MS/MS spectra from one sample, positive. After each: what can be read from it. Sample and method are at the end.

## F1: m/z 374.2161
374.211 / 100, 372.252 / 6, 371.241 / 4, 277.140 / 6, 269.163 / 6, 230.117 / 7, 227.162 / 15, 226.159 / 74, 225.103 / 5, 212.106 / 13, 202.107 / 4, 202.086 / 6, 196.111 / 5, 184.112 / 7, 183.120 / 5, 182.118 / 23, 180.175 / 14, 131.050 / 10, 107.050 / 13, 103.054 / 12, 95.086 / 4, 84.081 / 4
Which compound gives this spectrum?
Low-mass fragments fit 107.050 C7H7O+, 103.054 C8H7+, 95.086 C7H11+, 84.081 C5H10N+. No confident formula. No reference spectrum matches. Elutes at 28.0 min.

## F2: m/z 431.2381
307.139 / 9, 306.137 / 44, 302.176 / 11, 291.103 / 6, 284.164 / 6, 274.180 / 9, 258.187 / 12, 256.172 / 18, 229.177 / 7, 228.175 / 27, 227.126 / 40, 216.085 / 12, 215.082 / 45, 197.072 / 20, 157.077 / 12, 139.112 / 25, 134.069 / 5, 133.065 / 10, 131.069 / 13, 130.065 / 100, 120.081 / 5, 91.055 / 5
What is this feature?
Low-mass fragments fit 139.112 C9H15O+, 130.065 C9H8N+, 120.081 C8H10N+. Often a marker: 130.065 (indole methylene); isomers are possible. No confident formula. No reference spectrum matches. Elutes at 27.7 min.

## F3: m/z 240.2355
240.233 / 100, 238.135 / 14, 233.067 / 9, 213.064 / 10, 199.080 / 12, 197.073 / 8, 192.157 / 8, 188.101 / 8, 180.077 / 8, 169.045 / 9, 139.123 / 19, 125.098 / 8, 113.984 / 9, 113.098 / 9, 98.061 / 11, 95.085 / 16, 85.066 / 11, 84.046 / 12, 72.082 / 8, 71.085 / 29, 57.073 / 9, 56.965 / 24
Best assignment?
No confident formula. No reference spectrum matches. Elutes at 27.6 min.

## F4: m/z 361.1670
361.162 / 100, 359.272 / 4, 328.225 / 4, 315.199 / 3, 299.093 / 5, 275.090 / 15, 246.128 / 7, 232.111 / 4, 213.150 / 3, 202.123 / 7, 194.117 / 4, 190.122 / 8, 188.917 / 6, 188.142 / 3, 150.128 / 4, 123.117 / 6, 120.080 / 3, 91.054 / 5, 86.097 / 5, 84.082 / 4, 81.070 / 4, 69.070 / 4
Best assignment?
Low-mass fragments fit 150.128 C10H16N+, 123.117 C9H15+, 91.054 C7H7+, 86.097 C5H12N+, 81.070 C6H9+, 69.070 C5H9+. Often a marker: 91.054 (benzyl or tropylium), 86.097 (leucine or isoleucine immonium); isomers are possible. No confident formula. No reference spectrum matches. Elutes at 28.0 min.

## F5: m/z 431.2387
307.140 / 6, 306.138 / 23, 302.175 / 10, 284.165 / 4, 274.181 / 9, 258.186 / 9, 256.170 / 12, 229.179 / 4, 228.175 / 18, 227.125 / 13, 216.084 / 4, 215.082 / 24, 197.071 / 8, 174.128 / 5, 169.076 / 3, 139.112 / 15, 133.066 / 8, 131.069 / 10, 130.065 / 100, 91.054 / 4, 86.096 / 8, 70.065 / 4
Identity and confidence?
Low-mass fragments fit 139.112 C9H15O+, 130.065 C9H8N+, 86.096 C5H12N+. Often a marker: 130.065 (indole methylene); isomers are possible. No confident formula. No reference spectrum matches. Elutes at 27.7 min.

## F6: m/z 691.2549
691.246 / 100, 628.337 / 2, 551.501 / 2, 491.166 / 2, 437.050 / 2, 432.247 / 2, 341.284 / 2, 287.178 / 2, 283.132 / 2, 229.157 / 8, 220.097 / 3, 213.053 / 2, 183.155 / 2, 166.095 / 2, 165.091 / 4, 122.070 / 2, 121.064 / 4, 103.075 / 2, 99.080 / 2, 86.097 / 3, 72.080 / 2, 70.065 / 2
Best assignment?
Low-mass fragments fit 165.091 C10H13O2+, 103.075 C5H11O2+, 86.097 C5H12N+, 70.065 C4H8N+. Often a marker: 86.097 (leucine or isoleucine immonium), 70.065 (proline immonium); isomers are possible. No confident formula. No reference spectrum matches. Elutes at 28.1 min.

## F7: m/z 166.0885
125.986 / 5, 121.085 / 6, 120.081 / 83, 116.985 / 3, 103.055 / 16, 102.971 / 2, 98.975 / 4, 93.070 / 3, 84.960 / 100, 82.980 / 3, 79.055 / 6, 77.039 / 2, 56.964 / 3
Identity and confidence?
C9H12NO2+; most likely C9H11NO2 as [M+H]+. No structure assigned. Some main peaks are unassigned, so the spectrum may be mixed. Elutes at 27.8 min.

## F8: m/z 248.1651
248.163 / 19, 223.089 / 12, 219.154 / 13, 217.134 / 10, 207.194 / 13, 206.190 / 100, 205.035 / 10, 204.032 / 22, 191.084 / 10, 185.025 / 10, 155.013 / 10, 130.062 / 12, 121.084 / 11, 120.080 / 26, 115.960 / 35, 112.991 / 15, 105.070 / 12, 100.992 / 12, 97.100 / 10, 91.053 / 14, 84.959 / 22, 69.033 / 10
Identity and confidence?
Low-mass fragments fit 105.070 C8H9+. No confident formula. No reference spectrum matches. Elutes at 27.8 min.

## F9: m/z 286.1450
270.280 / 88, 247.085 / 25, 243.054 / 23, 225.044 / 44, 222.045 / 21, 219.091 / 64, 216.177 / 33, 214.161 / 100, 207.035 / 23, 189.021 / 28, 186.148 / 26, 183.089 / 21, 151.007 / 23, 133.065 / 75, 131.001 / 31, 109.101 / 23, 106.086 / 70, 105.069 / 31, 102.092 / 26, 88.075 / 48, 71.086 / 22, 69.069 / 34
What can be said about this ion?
Ion formula probably C15H21NNaO3+. Another ion of the same compound would help confirm this. Elutes at 27.8 min.

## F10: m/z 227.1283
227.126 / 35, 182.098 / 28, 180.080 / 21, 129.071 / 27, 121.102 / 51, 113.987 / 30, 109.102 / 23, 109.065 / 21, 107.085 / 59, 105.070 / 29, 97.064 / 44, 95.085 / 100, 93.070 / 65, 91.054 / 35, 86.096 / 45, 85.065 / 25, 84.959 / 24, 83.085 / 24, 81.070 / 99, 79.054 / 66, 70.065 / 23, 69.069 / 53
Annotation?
Low-mass fragments fit 121.102 C9H13+, 109.102 C8H13+, 109.065 C7H9O+, 107.085 C8H11+, 105.070 C8H9+, 95.085 C7H11+, 93.070 C7H9+, 91.054 C7H7+, 86.096 C5H12N+, 85.065 C5H9O+, 83.085 C6H11+, 81.070 C6H9+, 79.054 C6H7+, 70.065 C4H8N+, 69.069 C5H9+. Often a marker: 91.054 (benzyl or tropylium), 86.096 (leucine or isoleucine immonium), 70.065 (proline immonium); isomers are possible. No confident formula. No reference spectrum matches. Elutes at 27.7 min.

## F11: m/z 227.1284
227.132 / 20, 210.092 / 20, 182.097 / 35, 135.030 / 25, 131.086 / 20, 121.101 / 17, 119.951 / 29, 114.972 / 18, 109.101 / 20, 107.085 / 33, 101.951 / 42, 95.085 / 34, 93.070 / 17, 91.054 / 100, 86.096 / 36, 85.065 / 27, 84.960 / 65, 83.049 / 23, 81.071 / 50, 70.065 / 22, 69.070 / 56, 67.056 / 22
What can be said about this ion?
Low-mass fragments fit 121.101 C9H13+, 107.085 C8H11+, 95.085 C7H11+, 93.070 C7H9+, 91.054 C7H7+, 86.096 C5H12N+, 85.065 C5H9O+, 83.049 C5H7O+, 70.065 C4H8N+, 69.070 C5H9+. Often a marker: 91.054 (benzyl or tropylium), 86.096 (leucine or isoleucine immonium), 70.065 (proline immonium); isomers are possible. No confident formula. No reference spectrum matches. Elutes at 27.7 min.

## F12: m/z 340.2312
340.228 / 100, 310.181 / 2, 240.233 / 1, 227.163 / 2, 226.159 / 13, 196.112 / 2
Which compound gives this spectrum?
Tentative formulas, best first: C22H30NO2+ (70% of fragment height). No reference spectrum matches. Elutes at 27.9 min.

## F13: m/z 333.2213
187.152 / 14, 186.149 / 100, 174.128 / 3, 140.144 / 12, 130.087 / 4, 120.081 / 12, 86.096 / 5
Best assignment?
Low-mass fragments fit 140.144 C9H18N+, 120.081 C8H10N+. Tentative formulas, best first: C19H29N2O3+ (78% of fragment height). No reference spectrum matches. Elutes at 27.9 min.

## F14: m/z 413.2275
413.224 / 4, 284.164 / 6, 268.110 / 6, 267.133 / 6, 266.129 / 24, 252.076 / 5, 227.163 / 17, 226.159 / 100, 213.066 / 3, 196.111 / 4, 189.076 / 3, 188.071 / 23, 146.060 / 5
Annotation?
Ion formula probably C27H29N2O2+. Estimated probability 0.71. Elutes at 28.0 min.
Chance of each structure for C27H28N2O2 [M+H]+: O=C(O)C(Cc1c[nH]c2ccccc12)NCCCC(c1ccccc1)c1ccccc1 (in silico) (16%); other (84%)
Assigned peaks: 413.224 C27H29N2O2+ precursor; 284.164 C18H22NO2+; 226.159 C16H20N+; 188.071 C11H10NO2+; 146.060 C9H8NO+

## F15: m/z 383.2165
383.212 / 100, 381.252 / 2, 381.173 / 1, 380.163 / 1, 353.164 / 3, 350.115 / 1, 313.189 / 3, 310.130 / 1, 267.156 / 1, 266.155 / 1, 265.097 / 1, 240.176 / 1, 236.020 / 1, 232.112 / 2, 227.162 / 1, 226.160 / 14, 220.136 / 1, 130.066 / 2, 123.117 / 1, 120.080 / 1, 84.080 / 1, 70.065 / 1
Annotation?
Low-mass fragments fit 130.066 C9H8N+, 123.117 C9H15+, 70.065 C4H8N+. Often a marker: 130.066 (indole methylene); isomers are possible. No confident formula. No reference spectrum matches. Elutes at 28.1 min.

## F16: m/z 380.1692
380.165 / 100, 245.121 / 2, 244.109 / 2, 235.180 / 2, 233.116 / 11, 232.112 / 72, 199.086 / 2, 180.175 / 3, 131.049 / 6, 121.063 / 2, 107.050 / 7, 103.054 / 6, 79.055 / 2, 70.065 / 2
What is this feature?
C26H22NO2+; most likely C26H22NO2 as [M]+. No structure assigned. Estimated probability 0.71. Elutes at 27.9 min.
Chance of each structure for C26H22NO2 [M]+: O=C(O)C(Cc1ccccc1)[n+]1cc(-c2ccccc2)cc(-c2ccccc2)c1 (in silico) (7%); O=C(O)C(Cc1ccccc1)[n+]1c(-c2ccccc2)cccc1-c1ccccc1 (in silico) (5%); other (88%)
Assigned peaks: 380.165 C26H22NO2+ precursor; 232.112 C17H14N+; 131.049 C9H7O+; 107.050 C7H7O+; 103.054 C8H7+

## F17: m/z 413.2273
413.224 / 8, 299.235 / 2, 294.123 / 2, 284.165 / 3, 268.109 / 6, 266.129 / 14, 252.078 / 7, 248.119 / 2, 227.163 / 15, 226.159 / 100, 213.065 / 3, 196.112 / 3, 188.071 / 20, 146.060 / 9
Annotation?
Ion formula probably C27H29N2O2+. Estimated probability 0.71. Elutes at 28.0 min.
Chance of each structure for C27H28N2O2 [M+H]+: O=C(O)C(Cc1c[nH]c2ccccc12)NCCCC(c1ccccc1)c1ccccc1 (in silico) (16%); other (84%)
Assigned peaks: 413.224 C27H29N2O2+ precursor; 226.159 C16H20N+; 188.071 C11H10NO2+; 146.060 C9H8NO+

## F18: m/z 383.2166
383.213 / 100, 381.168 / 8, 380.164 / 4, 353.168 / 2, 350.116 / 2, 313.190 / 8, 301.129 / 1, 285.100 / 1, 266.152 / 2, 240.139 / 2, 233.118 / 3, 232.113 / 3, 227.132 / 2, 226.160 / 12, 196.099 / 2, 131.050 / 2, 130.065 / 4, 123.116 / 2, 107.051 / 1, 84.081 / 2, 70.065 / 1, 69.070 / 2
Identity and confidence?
Low-mass fragments fit 130.065 C9H8N+, 84.081 C5H10N+, 70.065 C4H8N+, 69.070 C5H9+. Often a marker: 130.065 (indole methylene), 84.081 (lysine or pipecolate immonium); isomers are possible. No confident formula. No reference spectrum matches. Elutes at 28.0 min.

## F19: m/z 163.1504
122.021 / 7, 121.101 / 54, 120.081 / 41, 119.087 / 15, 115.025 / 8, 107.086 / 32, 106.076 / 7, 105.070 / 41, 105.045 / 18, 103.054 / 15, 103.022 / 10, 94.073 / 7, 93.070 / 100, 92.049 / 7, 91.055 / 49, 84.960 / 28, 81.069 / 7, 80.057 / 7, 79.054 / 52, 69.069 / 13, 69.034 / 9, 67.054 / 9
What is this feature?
Precursor loses C3H6 to 121.101, C4H8 to 107.086. Low-mass fragments fit 93.070 C7H9+. No confident formula. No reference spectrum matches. Elutes at 27.6 min.

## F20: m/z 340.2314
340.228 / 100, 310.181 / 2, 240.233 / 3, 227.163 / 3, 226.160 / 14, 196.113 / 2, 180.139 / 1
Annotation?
Tentative formulas, best first: C22H30NO2+ (68% of fragment height). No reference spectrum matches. Elutes at 27.9 min.

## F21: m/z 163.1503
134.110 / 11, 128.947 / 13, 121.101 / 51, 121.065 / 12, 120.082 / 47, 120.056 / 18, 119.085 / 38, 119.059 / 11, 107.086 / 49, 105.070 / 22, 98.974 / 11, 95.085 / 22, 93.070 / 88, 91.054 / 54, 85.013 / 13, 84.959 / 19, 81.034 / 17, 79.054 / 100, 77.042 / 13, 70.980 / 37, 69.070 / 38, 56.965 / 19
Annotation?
Precursor loses C3H6 to 121.101, C4H8 to 107.086, C5H8 to 95.085. Low-mass fragments fit 121.101 C9H13+, 107.086 C8H11+. Tentative formulas, best first: C12H19+ (57% of fragment height). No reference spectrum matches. Elutes at 27.7 min.

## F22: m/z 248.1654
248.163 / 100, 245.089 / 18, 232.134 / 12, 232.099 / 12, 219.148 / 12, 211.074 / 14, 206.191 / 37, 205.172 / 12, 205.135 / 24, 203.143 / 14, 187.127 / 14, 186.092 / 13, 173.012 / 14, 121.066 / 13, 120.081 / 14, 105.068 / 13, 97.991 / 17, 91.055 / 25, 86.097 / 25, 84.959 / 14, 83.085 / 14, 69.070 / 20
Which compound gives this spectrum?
Low-mass fragments fit 120.081 C8H10N+, 91.055 C7H7+, 86.097 C5H12N+, 69.070 C5H9+. Often a marker: 120.081 (phenylalanine immonium), 91.055 (benzyl or tropylium), 86.097 (leucine or isoleucine immonium); isomers are possible. No confident formula. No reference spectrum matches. Elutes at 27.9 min.

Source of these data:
Mass spectrometer: maXis
Preparation in this study: Cultures grown in DMBgly, KsB, MM9 or R4 media; extracts analysed by LC-MS/MS on a maXis qTOF.
Medium: MM9
Run type: medium control
Title: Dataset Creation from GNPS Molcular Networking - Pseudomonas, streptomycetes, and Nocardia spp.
